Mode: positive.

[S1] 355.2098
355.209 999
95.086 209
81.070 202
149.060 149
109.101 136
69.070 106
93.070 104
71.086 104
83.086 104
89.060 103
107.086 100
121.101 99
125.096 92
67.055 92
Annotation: Tentative composition C19H31O6+. This ion alone may not settle the call. Retention 3.6 min.
Assigned peaks: 355.209 C19H31O6+ (precursor); 149.060 C9H9O2+; 125.096 C8H13O+; 121.101 C9H13+; 109.101 C8H13+; 107.086 C8H11+; 95.086 C7H11+; 93.070 C7H9+; 89.060 C4H9O2+; 83.086 C6H11+; 81.070 C6H9+; 71.086 C5H11+; 69.070 C5H9+; 67.055 C5H7+

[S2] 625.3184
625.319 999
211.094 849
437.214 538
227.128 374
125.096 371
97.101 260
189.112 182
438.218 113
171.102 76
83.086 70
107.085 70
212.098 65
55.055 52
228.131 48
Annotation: Tentative composition C30H50NaO12+. Retention 3.6 min.
Assigned peaks: 625.319 C30H50NaO12+ (precursor); 227.128 C12H19O4+; 211.094 C9H16NaO4+; 189.112 C9H17O4+; 171.102 C9H15O3+; 125.096 C8H13O+; 107.085 C8H11+; 97.101 C7H13+; 83.086 C6H11+; 55.055 C4H7+

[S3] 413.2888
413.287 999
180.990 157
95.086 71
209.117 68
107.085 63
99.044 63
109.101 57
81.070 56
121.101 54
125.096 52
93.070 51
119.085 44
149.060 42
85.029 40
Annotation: Tentative composition C23H41O6+. A better scan would help confirm this. Retention 3.6 min.
Assigned peaks: 413.287 C23H41O6+ (precursor); 209.117 C12H17O3+; 149.060 C9H9O2+; 125.096 C8H13O+; 121.101 C9H13+; 119.085 C9H11+; 109.101 C8H13+; 107.085 C8H11+; 99.044 C5H7O2+; 95.086 C7H11+; 93.070 C7H9+; 85.029 C4H5O2+; 81.070 C6H9+

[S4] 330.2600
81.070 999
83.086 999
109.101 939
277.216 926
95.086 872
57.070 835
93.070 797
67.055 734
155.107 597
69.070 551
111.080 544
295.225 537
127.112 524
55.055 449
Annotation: Fragments with one fitting formula: 109.101 C8H13+, 95.086 C7H11+, 93.070 C7H9+, 83.086 C6H11+, 81.070 C6H9+, 69.070 C5H9+, 67.055 C5H7+, 57.070 C4H9+, 55.055 C4H7+. No confident formula. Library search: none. Retention 3.6 min.

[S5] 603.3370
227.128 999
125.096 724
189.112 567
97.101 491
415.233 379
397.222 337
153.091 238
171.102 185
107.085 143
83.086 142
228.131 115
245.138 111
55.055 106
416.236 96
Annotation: Tentative composition C30H51O12+. Retention 3.6 min.
Assigned peaks: 415.233 C21H35O8+; 397.222 C21H33O7+; 245.138 C12H21O5+; 227.128 C12H19O4+; 189.112 C9H17O4+; 171.102 C9H15O3+; 153.091 C9H13O2+; 125.096 C8H13O+; 107.085 C8H11+; 97.101 C7H13+; 83.086 C6H11+; 55.055 C4H7+

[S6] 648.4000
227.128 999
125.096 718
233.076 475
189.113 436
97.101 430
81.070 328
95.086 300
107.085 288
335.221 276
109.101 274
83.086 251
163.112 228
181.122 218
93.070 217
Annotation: Tentative composition C32H58NO12+. A better scan would help confirm this. Retention 3.7 min.
Assigned peaks: 335.221 C20H31O4+; 227.128 C12H19O4+; 189.113 C9H17O4+; 181.122 C11H17O2+; 163.112 C11H15O+; 125.096 C8H13O+; 109.101 C8H13+; 107.085 C8H11+; 97.101 C7H13+; 95.086 C7H11+; 93.070 C7H9+; 83.086 C6H11+; 81.070 C6H9+

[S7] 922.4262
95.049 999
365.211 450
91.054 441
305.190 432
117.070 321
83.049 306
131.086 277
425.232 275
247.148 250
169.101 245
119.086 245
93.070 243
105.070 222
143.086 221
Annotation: Fragments with one fitting formula: 169.101 C13H13+, 143.086 C11H11+, 131.086 C10H11+, 119.086 C9H11+, 117.070 C9H9+, 105.070 C8H9+, 93.070 C7H9+, 91.054 C7H7+. No confident formula. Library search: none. Retention 3.7 min.

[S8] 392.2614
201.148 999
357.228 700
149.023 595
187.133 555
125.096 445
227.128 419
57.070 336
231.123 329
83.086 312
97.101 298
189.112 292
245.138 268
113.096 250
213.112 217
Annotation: Tentative composition C19H38NO7+. Retention 3.7 min.
Assigned peaks: 357.228 C19H33O6+ (H2O + NH3 lost); 245.138 C12H21O5+; 231.123 C11H19O5+; 213.112 C11H17O4+; 201.148 C11H21O3+; 189.112 C9H17O4+; 187.133 C10H19O3+; 149.023 C8H5O3+; 125.096 C8H13O+; 113.096 C7H13O+; 97.101 C7H13+; 83.086 C6H11+; 57.070 C4H9+

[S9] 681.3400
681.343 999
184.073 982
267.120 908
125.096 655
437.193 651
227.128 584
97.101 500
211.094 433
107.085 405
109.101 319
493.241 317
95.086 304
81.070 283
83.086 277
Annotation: Fragments with one fitting formula: 109.101 C8H13+, 107.085 C8H11+, 97.101 C7H13+, 95.086 C7H11+, 83.086 C6H11+, 81.070 C6H9+. No confident formula. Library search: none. Retention 3.7 min.

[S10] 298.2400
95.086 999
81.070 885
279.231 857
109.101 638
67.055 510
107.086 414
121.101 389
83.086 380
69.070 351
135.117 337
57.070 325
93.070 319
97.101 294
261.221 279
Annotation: Fragments with one fitting formula: 97.101 C7H13+, 95.086 C7H11+, 93.070 C7H9+, 83.086 C6H11+, 81.070 C6H9+, 69.070 C5H9+, 67.055 C5H7+, 57.070 C4H9+. No confident formula. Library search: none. Retention 3.7 min.

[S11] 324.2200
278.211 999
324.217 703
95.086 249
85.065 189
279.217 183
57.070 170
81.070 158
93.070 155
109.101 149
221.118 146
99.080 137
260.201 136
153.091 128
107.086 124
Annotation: Tentative composition C18H30NO4+. Retention 3.7 min.
Assigned peaks: 324.217 C18H30NO4+ (precursor); 278.211 C17H28NO2+ (CH2O2 lost); 260.201 C17H26NO+ (CH2O2 + H2O lost); 221.118 C13H17O3+; 153.091 C9H13O2+; 109.101 C8H13+; 107.086 C8H11+; 99.080 C6H11O+; 95.086 C7H11+; 93.070 C7H9+; 85.065 C5H9O+; 81.070 C6H9+; 57.070 C4H9+

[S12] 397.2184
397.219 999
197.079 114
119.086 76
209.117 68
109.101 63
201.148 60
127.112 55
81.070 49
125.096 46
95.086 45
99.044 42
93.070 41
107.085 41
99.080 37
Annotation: Fragments with one fitting formula: 119.086 C9H11+, 109.101 C8H13+, 107.085 C8H11+, 95.086 C7H11+, 93.070 C7H9+, 81.070 C6H9+. Tentative formulas, best first: C19H34NaO7+ (100% of fragment height). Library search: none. Retention 3.7 min.

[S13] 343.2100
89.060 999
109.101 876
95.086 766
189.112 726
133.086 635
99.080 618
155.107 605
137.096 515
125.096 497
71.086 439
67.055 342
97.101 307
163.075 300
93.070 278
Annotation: C18H31O6+; most likely C18H30O6 as [M+H]+. No structure assigned. Retention 3.7 min.
Assigned peaks: 189.112 C9H17O4+; 163.075 C10H11O2+; 155.107 C9H15O2+; 137.096 C9H13O+; 133.086 C6H13O3+; 125.096 C8H13O+; 109.101 C8H13+; 99.080 C6H11O+; 97.101 C7H13+; 95.086 C7H11+; 93.070 C7H9+; 89.060 C4H9O2+; 71.086 C5H11+; 67.055 C5H7+

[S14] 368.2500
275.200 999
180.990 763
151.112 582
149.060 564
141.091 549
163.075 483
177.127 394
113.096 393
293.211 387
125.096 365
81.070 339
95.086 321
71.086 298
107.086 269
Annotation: Tentative composition C21H35O5+. The selected precursor is its M+1 isotope peak. Retention 3.7 min.

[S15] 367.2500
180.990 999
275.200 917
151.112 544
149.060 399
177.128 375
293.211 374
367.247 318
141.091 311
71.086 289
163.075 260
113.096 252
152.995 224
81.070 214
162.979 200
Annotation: C21H35O5+; most likely C21H34O5 as [M+H]+. No structure assigned. Retention 3.7 min.
Assigned peaks: 367.247 C21H35O5+ (precursor); 293.211 C18H29O3+ (C3H6O2 lost); 275.200 C18H27O2+ (C3H8O3 lost); 177.128 C12H17O+; 163.075 C10H11O2+; 151.112 C10H15O+; 149.060 C9H9O2+; 141.091 C8H13O2+; 113.096 C7H13O+; 81.070 C6H9+; 71.086 C5H11+

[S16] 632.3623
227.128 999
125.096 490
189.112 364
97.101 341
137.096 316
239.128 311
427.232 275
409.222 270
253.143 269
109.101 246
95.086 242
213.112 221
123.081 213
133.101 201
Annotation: Fragments with one fitting formula: 133.101 C10H13+, 109.101 C8H13+, 97.101 C7H13+, 95.086 C7H11+. Tentative formulas, best first: C31H54NO12+ (100% of fragment height). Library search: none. Retention 3.7 min.

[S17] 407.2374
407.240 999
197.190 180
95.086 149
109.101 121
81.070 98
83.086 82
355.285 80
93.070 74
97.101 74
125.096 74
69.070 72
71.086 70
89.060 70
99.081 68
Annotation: Tentative composition C21H36NaO6+. Retention 3.7 min.
Assigned peaks: 407.240 C21H36NaO6+ (precursor); 197.190 C13H25O+; 125.096 C8H13O+; 109.101 C8H13+; 99.081 C6H11O+; 97.101 C7H13+; 95.086 C7H11+; 93.070 C7H9+; 83.086 C6H11+; 81.070 C6H9+; 71.086 C5H11+; 69.070 C5H9+

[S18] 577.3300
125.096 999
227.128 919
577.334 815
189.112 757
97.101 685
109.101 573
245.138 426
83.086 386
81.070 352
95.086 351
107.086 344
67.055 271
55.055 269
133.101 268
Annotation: Fragments with one fitting formula: 133.101 C10H13+, 109.101 C8H13+, 107.086 C8H11+, 97.101 C7H13+, 95.086 C7H11+, 83.086 C6H11+, 81.070 C6H9+, 67.055 C5H7+, 55.055 C4H7+. No confident formula. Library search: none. Retention 3.7 min.

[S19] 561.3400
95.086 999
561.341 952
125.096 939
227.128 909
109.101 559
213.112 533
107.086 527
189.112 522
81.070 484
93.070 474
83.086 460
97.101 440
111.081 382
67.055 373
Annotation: Tentative composition C30H50NaO8+. The call may need more than this one scan. Retention 3.7 min.
Assigned peaks: 561.341 C30H50NaO8+ (precursor); 227.128 C12H19O4+; 213.112 C11H17O4+; 189.112 C9H17O4+; 125.096 C8H13O+; 111.081 C7H11O+; 109.101 C8H13+; 107.086 C8H11+; 97.101 C7H13+; 95.086 C7H11+; 93.070 C7H9+; 83.086 C6H11+; 81.070 C6H9+; 67.055 C5H7+

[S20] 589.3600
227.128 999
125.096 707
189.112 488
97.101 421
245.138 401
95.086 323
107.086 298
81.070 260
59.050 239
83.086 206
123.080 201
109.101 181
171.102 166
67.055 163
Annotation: Tentative composition C30H53O11+. This ion alone may not settle the call. Retention 3.7 min.
Assigned peaks: 245.138 C12H21O5+; 227.128 C12H19O4+; 189.112 C9H17O4+; 171.102 C9H15O3+; 125.096 C8H13O+; 123.080 C8H11O+; 109.101 C8H13+; 107.086 C8H11+; 97.101 C7H13+; 95.086 C7H11+; 83.086 C6H11+; 81.070 C6H9+; 67.055 C5H7+; 59.050 C3H7O+

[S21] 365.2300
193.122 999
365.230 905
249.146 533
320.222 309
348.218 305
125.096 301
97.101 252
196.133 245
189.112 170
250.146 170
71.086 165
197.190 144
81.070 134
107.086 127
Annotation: Tentative composition C21H33O5+. A better scan would help confirm this. Retention 3.8 min.
Assigned peaks: 365.230 C21H33O5+ (precursor); 197.190 C13H25O+; 193.122 C12H17O2+; 189.112 C9H17O4+; 125.096 C8H13O+; 107.086 C8H11+; 97.101 C7H13+; 81.070 C6H9+; 71.086 C5H11+

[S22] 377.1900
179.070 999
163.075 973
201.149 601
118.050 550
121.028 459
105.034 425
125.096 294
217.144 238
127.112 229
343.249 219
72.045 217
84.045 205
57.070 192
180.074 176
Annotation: Fragments with one fitting formula: 118.050 C4H8NO3+, 84.045 C4H6NO+, 72.045 C3H6NO+, 57.070 C4H9+. No confident formula. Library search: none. Retention 3.8 min.

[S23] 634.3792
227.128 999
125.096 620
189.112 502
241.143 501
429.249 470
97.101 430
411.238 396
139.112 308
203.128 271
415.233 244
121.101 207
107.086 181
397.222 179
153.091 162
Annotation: Tentative composition C31H56NO12+. Retention 3.8 min.
Assigned peaks: 429.249 C22H37O8+; 415.233 C21H35O8+; 411.238 C22H35O7+; 397.222 C21H33O7+; 241.143 C13H21O4+; 227.128 C12H19O4+; 203.128 C10H19O4+; 189.112 C9H17O4+; 153.091 C9H13O2+; 139.112 C9H15O+; 125.096 C8H13O+; 121.101 C9H13+; 107.086 C8H11+; 97.101 C7H13+

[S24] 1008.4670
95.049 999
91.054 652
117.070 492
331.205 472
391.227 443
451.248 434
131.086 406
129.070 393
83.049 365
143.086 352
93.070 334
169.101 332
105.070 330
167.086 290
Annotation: Fragments with one fitting formula: 169.101 C13H13+, 143.086 C11H11+, 131.086 C10H11+, 129.070 C10H9+, 117.070 C9H9+, 105.070 C8H9+, 93.070 C7H9+, 91.054 C7H7+. No confident formula. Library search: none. Retention 3.8 min.

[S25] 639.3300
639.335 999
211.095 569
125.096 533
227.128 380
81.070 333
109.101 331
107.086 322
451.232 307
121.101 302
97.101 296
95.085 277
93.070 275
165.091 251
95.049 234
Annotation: Tentative composition C31H52NaO12+. Retention 3.8 min.
Assigned peaks: 639.335 C31H52NaO12+ (precursor); 227.128 C12H19O4+; 211.095 C9H16NaO4+; 165.091 C10H13O2+; 125.096 C8H13O+; 121.101 C9H13+; 109.101 C8H13+; 107.086 C8H11+; 97.101 C7H13+; 95.085 C7H11+; 95.049 C6H7O+; 93.070 C7H9+; 81.070 C6H9+

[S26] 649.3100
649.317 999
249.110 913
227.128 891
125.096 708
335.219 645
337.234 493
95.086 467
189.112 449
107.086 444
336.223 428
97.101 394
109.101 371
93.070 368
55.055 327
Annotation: Fragments with one fitting formula: 109.101 C8H13+, 107.086 C8H11+, 97.101 C7H13+, 95.086 C7H11+, 93.070 C7H9+, 55.055 C4H7+. No confident formula. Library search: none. Retention 3.8 min.

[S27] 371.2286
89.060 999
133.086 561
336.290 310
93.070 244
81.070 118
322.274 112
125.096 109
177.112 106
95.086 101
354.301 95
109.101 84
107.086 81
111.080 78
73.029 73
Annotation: [M+H]+ of C16H34O9; best candidate, uncertain: Octaethylene glycol, OCCOCCOCCOCCOCCOCCOCCOCCO. A better scan would help confirm this. Retention 3.8 min.
Assigned peaks: 177.112 C8H17O4+; 133.086 C6H13O3+; 125.096 C8H13O+; 111.080 C7H11O+; 109.101 C8H13+; 107.086 C8H11+; 95.086 C7H11+; 93.070 C7H9+; 89.060 C4H9O2+; 81.070 C6H9+; 73.029 C3H5O2+
Possible structures for C16H34O9 [M+H]+ (probability): Octaethylene glycol, OCCOCCOCCOCCOCCOCCOCCOCCO: 0.64; none of these: 0.36

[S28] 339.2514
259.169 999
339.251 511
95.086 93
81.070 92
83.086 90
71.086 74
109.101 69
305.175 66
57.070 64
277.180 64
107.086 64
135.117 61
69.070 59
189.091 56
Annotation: C20H35O4+; most likely C20H34O4 as [M+H]+. No structure assigned. A better scan would help confirm this. Retention 3.8 min.
Assigned peaks: 339.251 C20H35O4+ (precursor); 277.180 C17H25O3+ (C3H10O lost); 259.169 C17H23O2+ (C3H12O2 lost); 135.117 C10H15+; 109.101 C8H13+; 107.086 C8H11+; 95.086 C7H11+; 83.086 C6H11+; 81.070 C6H9+; 71.086 C5H11+; 69.070 C5H9+; 57.070 C4H9+

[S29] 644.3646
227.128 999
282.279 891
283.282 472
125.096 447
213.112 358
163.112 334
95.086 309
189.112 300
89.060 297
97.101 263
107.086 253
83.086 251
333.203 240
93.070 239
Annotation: Fragments with one fitting formula: 107.086 C8H11+, 97.101 C7H13+, 95.086 C7H11+, 93.070 C7H9+, 89.060 C4H9O2+, 83.086 C6H11+. No confident formula. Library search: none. Retention 3.8 min.

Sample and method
Source: Homo sapiens
MS platform: Q Exactive
Time: day 2
Extract: ethanol-water (9:1)
Method: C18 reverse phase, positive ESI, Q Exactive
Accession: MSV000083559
